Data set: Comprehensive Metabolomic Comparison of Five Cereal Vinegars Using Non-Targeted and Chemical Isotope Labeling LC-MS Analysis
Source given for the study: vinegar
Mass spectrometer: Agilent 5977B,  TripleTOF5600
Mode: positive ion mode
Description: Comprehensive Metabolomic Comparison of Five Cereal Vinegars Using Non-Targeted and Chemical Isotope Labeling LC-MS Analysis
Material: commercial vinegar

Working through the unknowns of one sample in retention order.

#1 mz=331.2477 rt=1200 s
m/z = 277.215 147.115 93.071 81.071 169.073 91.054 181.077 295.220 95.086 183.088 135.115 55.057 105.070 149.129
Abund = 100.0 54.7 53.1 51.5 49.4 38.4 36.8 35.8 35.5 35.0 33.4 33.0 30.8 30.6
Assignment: Best ion formula, uncertain: C18H35O5+. Some main peaks are unassigned, so the spectrum may be mixed.

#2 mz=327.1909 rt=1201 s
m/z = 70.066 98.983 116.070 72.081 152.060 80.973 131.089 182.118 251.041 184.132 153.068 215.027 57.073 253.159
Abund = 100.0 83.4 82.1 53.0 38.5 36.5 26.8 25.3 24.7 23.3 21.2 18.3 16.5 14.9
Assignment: C16H27N2O5+; most likely C16H26N2O5 as [M+H]+. No structure assigned.

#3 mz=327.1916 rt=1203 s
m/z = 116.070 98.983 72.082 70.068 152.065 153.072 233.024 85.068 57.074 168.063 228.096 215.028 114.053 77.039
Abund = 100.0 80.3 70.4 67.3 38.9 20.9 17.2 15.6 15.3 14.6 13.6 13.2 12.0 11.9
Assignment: Best ion formula, uncertain: C16H27N2O5+. Some main peaks are unassigned, so the spectrum may be mixed.
